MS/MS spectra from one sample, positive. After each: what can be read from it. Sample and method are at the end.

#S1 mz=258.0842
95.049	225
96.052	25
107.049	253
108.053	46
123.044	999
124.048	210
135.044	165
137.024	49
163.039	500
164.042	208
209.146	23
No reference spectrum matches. No formula scored well. Small ions: 123.044 C7H7O2+, 95.049 C6H7O+. Observed at 3.7 min.

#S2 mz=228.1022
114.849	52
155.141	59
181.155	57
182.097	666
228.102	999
C14H14NO2+; most likely C14H13NO2 as [M+H]+. No structure assigned. Confidence 0.88. Observed at 3.7 min.
Fragment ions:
  182.097 C13H12N+ loss of CH2O2
  228.102 precursor

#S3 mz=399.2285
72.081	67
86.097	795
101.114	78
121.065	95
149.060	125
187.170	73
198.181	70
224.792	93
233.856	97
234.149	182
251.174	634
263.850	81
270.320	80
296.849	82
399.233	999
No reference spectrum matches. No formula scored well. Small ions: 86.097 C5H12N+, 72.081 C4H10N+. Possible markers: 86.097 (leucine or isoleucine immonium). Observed at 3.7 min.

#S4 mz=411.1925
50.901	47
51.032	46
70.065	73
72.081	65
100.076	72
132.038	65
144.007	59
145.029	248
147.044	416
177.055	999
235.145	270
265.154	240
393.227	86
Likely COc1cc(C=CC(=O)NCCCCNC(=O)C=Cc2ccc(O)cc2)ccc1O (C23H26N2O5, [M+H]+). Class: Cinnamic acids and derivatives. Confidence 0.71. Observed at 3.7 min.
Possible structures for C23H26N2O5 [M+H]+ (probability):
  0.71 COc1cc(C=CC(=O)NCCCCNC(=O)C=Cc2ccc(O)cc2)ccc1O
  0.04 Coumaroyl feruloylputrescine, COc1cc(C=CC(=O)N(CCCCN)C(=O)C=Cc2ccc(O)cc2)ccc1O
  0.25 not listed
Fragment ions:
  70.065 C4H8N+
  72.081 C4H10N+
  100.076 C5H10NO+
  145.029 C9H5O2+
  147.044 C9H7O2+ coumaroyl acylium
  177.055 C10H9O3+ feruloyl acylium
  235.145 C13H19N2O2+

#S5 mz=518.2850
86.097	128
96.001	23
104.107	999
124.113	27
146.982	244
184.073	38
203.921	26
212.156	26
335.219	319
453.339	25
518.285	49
C23H46NNaO8P+; most likely C23H46NO8P as [M+Na]+. No structure assigned. Class: Glycerophospholipids. Confidence 0.81. Observed at 3.7 min.
Fragment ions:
  86.097 C5H12N+
  104.107 C5H14NO+
  146.982 C2H5NaO4P+
  335.219 C18H32NaO4+
  518.285 precursor

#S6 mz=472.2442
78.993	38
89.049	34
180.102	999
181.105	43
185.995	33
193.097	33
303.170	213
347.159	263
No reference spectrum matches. Candidate ion formulas, none certain: C25H34N3O6+ (score 0.46, explains 87%). Observed at 3.8 min.

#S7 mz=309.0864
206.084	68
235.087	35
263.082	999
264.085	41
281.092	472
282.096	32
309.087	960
Likely Flazin, O=C(O)c1cc2c([nH]c3ccccc32)c(-c2ccc(CO)o2)n1 (C17H12N2O4, [M+H]+). Confidence 0.75. Observed at 3.8 min.
Possible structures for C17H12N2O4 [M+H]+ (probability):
  0.75 Flazin, O=C(O)c1cc2c([nH]c3ccccc32)c(-c2ccc(CO)o2)n1
  0.25 not listed
Fragment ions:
  263.082 C16H11N2O2+ loss of CH2O2
  281.092 C16H13N2O3+ loss of CO
  309.087 precursor

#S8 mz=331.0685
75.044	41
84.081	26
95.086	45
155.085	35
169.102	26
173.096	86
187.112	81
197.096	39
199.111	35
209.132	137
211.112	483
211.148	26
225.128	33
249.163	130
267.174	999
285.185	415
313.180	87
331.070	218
Ion formula C17H12N2NaO4+; adduct and structure open. This ion alone may not settle the call. Much of the strong signal is not assigned to this ion. Observed at 3.8 min.

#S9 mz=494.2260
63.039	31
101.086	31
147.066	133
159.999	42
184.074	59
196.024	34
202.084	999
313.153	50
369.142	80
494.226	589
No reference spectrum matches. Candidate ion formulas, none certain: C25H33N3NaO6+ (score 0.17, explains 88%). Small ions: 147.066 C6H11O4+. Observed at 3.8 min.

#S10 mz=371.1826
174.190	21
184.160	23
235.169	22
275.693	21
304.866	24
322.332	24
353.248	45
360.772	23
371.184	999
Best ion formula, uncertain: C20H28NaO5+. This scan alone may not settle the call. Observed at 3.8 min.

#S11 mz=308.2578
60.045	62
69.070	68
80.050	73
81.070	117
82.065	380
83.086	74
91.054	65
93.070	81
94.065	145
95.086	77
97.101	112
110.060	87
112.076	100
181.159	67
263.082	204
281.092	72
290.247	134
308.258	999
Best ion formula, uncertain: C19H34NO2+. This scan alone may not settle the call. Confidence 0.85. Observed at 3.8 min.
Possible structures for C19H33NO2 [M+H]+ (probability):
  0.12 CCC=C(C)C(O)CC(C)C=C1CN2CCCC2C(C)(O)C1
  0.06 3-methyl-4-tridecyl-1H-pyrrole-2-carboxylic acid, CCCCCCCCCCCCCc1c[nH]c(C(=O)O)c1C
  0.05 COC(C(C)C(C)C(O)C1=CCC(C)C=C1)C1CCCN1C
  0.77 not listed
Fragment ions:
  60.045 C2H6NO+
  69.070 C5H9+
  80.050 C5H6N+
  81.070 C6H9+
  82.065 C5H8N+
  83.086 C6H11+
  91.054 C7H7+
  93.070 C7H9+
  94.065 C6H8N+
  95.086 C7H11+
  97.101 C7H13+
  110.060 C6H8NO+
  112.076 C6H10NO+
  181.159 C12H21O+
  290.247 C19H32NO+ loss of H2O
  308.258 precursor

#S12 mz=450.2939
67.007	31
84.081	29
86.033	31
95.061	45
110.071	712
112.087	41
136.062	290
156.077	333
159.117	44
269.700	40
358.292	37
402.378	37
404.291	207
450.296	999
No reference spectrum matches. No formula scored well. Small ions: 159.117 C12H15+, 156.077 C6H10N3O2+, 136.062 C5H6N5+, 112.087 C5H10N3+, 110.071 C5H8N3+, 95.061 C5H7N2+. Possible markers: 136.062 (protonated adenine), 110.071 (histidine immonium). Observed at 3.9 min.

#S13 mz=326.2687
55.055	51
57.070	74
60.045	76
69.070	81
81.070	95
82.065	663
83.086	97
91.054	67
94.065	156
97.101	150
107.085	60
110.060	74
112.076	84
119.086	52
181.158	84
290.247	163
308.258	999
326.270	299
Tentatively the lipid SPB 19:3;O3 (C19H35NO3, [M+H]+). Confidence 0.74. Observed at 3.9 min.
Fragment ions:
  55.055 C4H7+
  57.070 C4H9+
  60.045 C2H6NO+
  69.070 C5H9+
  81.070 C6H9+
  82.065 C5H8N+
  83.086 C6H11+
  91.054 C7H7+
  94.065 C6H8N+
  97.101 C7H13+
  107.085 C8H11+
  110.060 C6H8NO+
  112.076 C6H10NO+
  119.086 C9H11+
  181.158 C12H21O+
  290.247 C19H32NO+ loss of 2 H2O
  308.258 C19H34NO2+ loss of H2O
  326.270 precursor

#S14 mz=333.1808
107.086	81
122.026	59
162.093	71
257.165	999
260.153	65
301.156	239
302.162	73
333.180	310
Best ion formula, uncertain: C18H25N2O4+. Confidence 0.77. Observed at 3.9 min.
Fragment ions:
  107.086 C8H11+
  257.165 C16H21N2O+ loss of C2H4O3
  301.156 C17H21N2O3+ loss of CH4O
  333.180 precursor

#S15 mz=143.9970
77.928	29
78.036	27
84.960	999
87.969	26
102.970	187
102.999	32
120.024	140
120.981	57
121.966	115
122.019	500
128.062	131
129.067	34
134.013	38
Likely inorganic or metal-containing ion. This scan alone may not settle the call. Confidence 0.78. Observed at 3.9 min.

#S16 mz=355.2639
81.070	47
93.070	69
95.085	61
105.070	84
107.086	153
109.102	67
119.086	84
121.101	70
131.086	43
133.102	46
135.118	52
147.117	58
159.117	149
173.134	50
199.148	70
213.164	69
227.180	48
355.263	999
C24H35O2+; most likely C24H38O4 as [M+H-2H2O]+. No structure assigned. Confidence 0.80. Observed at 4.0 min.
Possible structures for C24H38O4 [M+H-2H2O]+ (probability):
  0.19 Apocholic acid, CC(CCC(=O)O)C1CCC2=C3CCC4CC(O)CCC4(C)C3CC(O)C21C
  0.11 CC(CCC(=O)O)C1CCC2C3C(O)CC4CCC=CC4(C)C3CC(O)C12C
  0.70 not listed
Fragment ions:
  81.070 C6H9+
  93.070 C7H9+
  95.085 C7H11+
  105.070 C8H9+
  107.086 C8H11+
  109.102 C8H13+
  119.086 C9H11+
  121.101 C9H13+
  131.086 C10H11+
  133.102 C10H13+
  135.118 C10H15+
  147.117 C11H15+
  159.117 C12H15+
  173.134 C13H17+
  199.148 C15H19+
  213.164 C16H21+
  227.180 C17H23+
  355.263 precursor

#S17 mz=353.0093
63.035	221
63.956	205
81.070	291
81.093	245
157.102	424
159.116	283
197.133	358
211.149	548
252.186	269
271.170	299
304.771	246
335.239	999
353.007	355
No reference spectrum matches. No formula scored well. Small ions: 81.070 C6H9+. Observed at 4.0 min.

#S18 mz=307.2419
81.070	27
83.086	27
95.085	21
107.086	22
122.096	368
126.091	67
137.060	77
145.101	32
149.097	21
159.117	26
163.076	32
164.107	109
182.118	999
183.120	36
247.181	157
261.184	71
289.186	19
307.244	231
Best ion formula, uncertain: C23H31+. Possibly formed in the source. Much of the strong signal is not assigned to this ion. Observed at 4.1 min.

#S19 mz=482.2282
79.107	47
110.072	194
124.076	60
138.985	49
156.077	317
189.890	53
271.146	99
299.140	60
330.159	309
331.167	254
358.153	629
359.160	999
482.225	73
C26H32N3O6+; most likely C26H31N3O6 as [M+H]+. No structure assigned. This scan alone may not settle the call. Confidence 0.71. Observed at 4.1 min.
Fragment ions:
  110.072 C5H8N3+
  124.076 C7H10NO+
  156.077 C6H10N3O2+
  271.146 C16H19N2O2+
  299.140 C17H19N2O3+
  330.159 C18H22N2O4+•
  331.167 C18H23N2O4+
  358.153 C19H22N2O5+•
  359.160 C19H23N2O5+
  482.225 precursor

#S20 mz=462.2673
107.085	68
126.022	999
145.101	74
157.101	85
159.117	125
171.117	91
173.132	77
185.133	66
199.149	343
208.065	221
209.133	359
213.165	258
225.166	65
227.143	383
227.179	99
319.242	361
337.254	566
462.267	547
Best ion formula, uncertain: C26H40NO4S+. Confidence 0.64. Observed at 4.1 min.
Fragment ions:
  107.085 C8H11+
  126.022 C2H8NO3S+
  145.101 C11H13+
  157.101 C12H13+
  159.117 C12H15+
  171.117 C13H15+
  173.132 C13H17+
  185.133 C14H17+
  199.149 C15H19+
  208.065 C7H14NO4S+
  209.133 C16H17+
  213.165 C16H21+
  227.143 C16H19O+
  227.179 C17H23+
  319.242 C24H31+
  337.254 C24H33O+
  462.267 precursor

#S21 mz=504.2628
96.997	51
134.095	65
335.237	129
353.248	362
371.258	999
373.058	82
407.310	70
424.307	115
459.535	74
Ion formula C24H42NO8S+; adduct and structure open. This scan alone may not settle the call. Much of the strong signal is not assigned to this ion. Observed at 4.2 min.

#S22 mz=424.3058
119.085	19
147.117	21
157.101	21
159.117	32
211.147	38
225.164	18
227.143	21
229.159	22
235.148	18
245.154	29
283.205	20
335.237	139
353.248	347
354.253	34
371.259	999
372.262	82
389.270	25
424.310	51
Likely 3-Dehydrocholic acid, CC(CCC(=O)O)C1CCC2C3C(O)CC4CC(=O)CCC4(C)C3CC(O)C12C or a close isomer (C24H38O5, [M+NH4]+). Confidence 0.88. Observed at 4.2 min.
Possible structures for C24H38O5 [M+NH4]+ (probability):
  0.39 3-Dehydrocholic acid, CC(CCC(=O)O)C1CCC2C3C(O)CC4CC(=O)CCC4(C)C3CC(O)C12C
  0.61 not listed
Fragment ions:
  335.237 C24H31O+ loss of H11NO4
  353.248 C24H33O2+ loss of H9NO3
  371.259 C24H35O3+ loss of 2 H2O + NH3
  424.310 precursor

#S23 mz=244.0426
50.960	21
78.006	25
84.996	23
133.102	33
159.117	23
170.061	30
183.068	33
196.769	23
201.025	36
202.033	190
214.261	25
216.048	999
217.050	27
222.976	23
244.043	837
C13H10NO2S+; most likely C13H9NO2S as [M+H]+. No structure assigned. Confidence 0.71. Observed at 4.2 min.
Fragment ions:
  202.033 C11H8NOS+ loss of C2H2O
  216.048 C12H10NOS+ loss of CO
  244.043 precursor

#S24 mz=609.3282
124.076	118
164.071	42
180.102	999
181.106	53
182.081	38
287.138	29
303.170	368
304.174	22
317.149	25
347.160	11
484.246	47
C33H45N4O7+; most likely C33H44N4O7 as [M+H]+. No structure assigned. Confidence 0.87. Observed at 4.2 min.
Possible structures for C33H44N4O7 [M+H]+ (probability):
  0.30 CCC1=C(C)C(Cc2[nH]c(Cc3[nH]c(CC4NC(=O)C(C)=C4CCO)c(C)c3CCC(=O)O)c(CCC(=O)O)c2C)NC1=O
  0.04 CC=C1C(=O)NC(Cc2[nH]c(Cc3[nH]c(=CC4NC(=O)C(C)C4CC)c(=CO)c3CCC(=O)O)c(CCC(=O)O)c2C)C1C
  0.04 CCC1C(=O)NC(Cc2[nH]c(Cc3[nH]c(C=C4NC(=O)C(C)C4CC)c(C)c3CCC(=O)O)c(CCC(=O)O)c2C)C1=CO
  0.62 not listed
Fragment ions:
  124.076 C7H10NO+
  164.071 C9H10NO2+
  180.102 C10H14NO2+
  303.170 C17H23N2O3+
  484.246 C26H34N3O6+

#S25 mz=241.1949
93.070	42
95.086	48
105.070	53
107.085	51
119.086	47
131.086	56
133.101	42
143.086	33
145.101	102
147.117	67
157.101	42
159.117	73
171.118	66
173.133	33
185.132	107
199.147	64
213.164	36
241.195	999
C18H25+; most likely C18H28O2 as [M+H-2H2O]+. No structure assigned. Confidence 0.76. Observed at 4.3 min.
Possible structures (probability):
  0.21 19 norandrosterone, CC12CCC3C4CCC(O)CC4CCC3C1CCC2=O as [M+H-2H2O]+
  0.04 CC1=C2CCC3C4=C(CCC3C2CC1)CC(O)CC4 as [M+H-H2O]+
  0.75 not listed
Fragment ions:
  93.070 C7H9+
  95.086 C7H11+
  105.070 C8H9+
  107.085 C8H11+
  119.086 C9H11+
  131.086 C10H11+
  133.101 C10H13+
  143.086 C11H11+ loss of C7H14
  145.101 C11H13+ loss of C7H12
  147.117 C11H15+ loss of C7H10
  157.101 C12H13+ loss of C6H12
  159.117 C12H15+ loss of C6H10
  171.118 C13H15+ loss of C5H10
  173.133 C13H17+ loss of C5H8
  185.132 C14H17+ loss of C4H8
  199.147 C15H19+ loss of C3H6
  213.164 C16H21+ loss of C2H4
  241.195 precursor

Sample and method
Sample origin: Mus musculus
Acquired on: Q Exactive
Material: feces
Social defeat: SD
Latitude and longitude as deposited: 40.10 N, 107.25 W
Time: day 62
Setting: normal light:dark cycle
Treatment: vehicle (borate-buffered saline)
Strain: C57BL/6N
Method: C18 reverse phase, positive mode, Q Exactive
Project: ONR Primary - Stool
